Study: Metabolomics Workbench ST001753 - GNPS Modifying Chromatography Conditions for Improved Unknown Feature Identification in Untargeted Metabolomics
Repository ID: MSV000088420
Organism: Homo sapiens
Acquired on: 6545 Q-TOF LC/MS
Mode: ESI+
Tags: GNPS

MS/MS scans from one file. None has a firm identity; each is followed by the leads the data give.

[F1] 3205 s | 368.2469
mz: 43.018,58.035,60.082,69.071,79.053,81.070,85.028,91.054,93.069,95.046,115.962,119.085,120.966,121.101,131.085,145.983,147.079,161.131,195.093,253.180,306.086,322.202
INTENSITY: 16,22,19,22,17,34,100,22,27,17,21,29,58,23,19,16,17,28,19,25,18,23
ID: Small ions: 121.101 C9H13+, 119.085 C9H11+, 93.069 C7H9+, 91.054 C7H7+, 85.028 C4H5O2+, 81.070 C6H9+, 69.071 C5H9+, 60.082 C3H10N+, 43.018 C2H3O+.

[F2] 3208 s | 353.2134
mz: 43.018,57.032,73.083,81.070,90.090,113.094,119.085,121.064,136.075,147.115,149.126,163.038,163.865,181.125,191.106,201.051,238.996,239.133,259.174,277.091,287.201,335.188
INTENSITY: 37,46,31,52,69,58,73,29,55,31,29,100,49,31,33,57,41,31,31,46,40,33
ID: Small ions: 119.085 C9H11+, 90.090 C4H12NO+, 81.070 C6H9+, 57.032 C3H5O+, 43.018 C2H3O+.

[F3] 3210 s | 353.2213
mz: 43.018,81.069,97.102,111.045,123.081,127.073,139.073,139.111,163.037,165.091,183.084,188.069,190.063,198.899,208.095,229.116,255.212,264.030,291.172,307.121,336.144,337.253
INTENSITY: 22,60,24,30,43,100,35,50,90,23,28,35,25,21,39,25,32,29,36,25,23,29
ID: Small ions: 123.081 C8H11O+, 111.045 C6H7O2+, 97.102 C7H13+, 43.018 C2H3O+.

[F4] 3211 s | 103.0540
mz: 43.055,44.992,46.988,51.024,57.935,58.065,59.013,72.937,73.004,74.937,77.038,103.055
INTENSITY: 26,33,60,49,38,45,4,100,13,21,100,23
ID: Best ion formula, uncertain: C8H7+. The call may need more than this one scan. Much of the strong signal is not assigned to this ion.

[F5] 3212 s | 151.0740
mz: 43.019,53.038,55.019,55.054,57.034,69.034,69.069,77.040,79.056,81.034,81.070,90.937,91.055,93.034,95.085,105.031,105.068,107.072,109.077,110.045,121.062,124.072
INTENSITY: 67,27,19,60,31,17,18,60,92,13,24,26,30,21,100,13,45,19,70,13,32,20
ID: Losses from the precursor: CH2O2 to 105.068, C2H6O to 105.031. Small ions: 95.085 C7H11+, 91.055 C7H7+, 81.070 C6H9+, 81.034 C5H5O+, 69.069 C5H9+, 57.034 C3H5O+, 55.054 C4H7+, 55.019 C3H3O+, 43.019 C2H3O+.

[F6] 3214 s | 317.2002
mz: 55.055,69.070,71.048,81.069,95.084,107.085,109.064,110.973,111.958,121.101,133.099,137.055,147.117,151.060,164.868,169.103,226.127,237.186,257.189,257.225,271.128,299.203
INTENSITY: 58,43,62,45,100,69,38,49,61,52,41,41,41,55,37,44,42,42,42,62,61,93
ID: Small ions: 147.117 C11H15+, 121.101 C9H13+, 69.070 C5H9+, 55.055 C4H7+.

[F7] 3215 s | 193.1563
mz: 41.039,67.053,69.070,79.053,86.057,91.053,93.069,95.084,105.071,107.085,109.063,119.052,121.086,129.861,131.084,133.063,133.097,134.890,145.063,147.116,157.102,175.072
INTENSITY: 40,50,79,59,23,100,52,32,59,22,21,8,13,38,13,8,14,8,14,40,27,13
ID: Best ion formula, uncertain: C11H22NaO+.

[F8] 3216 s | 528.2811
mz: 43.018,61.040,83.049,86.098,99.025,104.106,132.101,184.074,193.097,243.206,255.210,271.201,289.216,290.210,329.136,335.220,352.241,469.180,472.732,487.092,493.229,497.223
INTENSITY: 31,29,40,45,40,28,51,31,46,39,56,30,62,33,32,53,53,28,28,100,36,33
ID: Small ions: 104.106 C5H14NO+, 43.018 C2H3O+.

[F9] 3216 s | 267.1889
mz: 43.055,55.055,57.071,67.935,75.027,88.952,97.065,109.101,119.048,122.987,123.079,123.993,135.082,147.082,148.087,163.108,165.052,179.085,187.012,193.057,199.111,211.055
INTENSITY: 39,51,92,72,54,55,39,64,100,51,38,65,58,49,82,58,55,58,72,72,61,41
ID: Small ions: 109.101 C8H13+, 57.071 C4H9+, 43.055 C3H7+.

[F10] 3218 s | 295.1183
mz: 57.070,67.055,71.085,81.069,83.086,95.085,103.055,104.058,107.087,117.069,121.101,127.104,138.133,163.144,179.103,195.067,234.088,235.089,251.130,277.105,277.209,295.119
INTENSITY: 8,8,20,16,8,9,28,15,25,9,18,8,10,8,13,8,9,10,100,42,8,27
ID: Best ion formula, uncertain: C15H19O6+.

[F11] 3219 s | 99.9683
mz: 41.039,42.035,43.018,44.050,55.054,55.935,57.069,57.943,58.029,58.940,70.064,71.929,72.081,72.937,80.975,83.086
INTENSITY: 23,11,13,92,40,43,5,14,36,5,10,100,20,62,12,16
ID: No annotation.

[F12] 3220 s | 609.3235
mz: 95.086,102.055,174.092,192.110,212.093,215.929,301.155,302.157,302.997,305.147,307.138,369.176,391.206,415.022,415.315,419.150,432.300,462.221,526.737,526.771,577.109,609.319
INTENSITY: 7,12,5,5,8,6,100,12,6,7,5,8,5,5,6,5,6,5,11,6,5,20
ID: Small ions: 102.055 C4H8NO2+, 95.086 C7H11+.

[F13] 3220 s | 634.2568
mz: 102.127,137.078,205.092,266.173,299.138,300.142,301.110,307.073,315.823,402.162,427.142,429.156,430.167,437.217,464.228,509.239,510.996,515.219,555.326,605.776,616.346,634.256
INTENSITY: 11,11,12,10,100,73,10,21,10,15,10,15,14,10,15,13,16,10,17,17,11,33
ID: Small ions: 102.127 C6H16N+.

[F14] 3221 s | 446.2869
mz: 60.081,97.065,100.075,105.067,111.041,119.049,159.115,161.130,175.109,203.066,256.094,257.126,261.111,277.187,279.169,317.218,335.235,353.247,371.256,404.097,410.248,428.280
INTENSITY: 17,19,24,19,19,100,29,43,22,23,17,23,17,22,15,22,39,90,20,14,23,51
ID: Losses from the precursor: C2H5NO2 to 371.256. Small ions: 97.065 C6H9O+, 60.081 C3H10N+.

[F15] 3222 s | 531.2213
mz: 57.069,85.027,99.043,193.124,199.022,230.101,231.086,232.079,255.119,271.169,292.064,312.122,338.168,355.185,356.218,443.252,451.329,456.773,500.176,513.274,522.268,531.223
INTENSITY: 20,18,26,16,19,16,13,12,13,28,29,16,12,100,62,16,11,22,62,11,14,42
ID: Losses from the precursor: CH5N to 500.176. Small ions: 57.069 C4H9+.
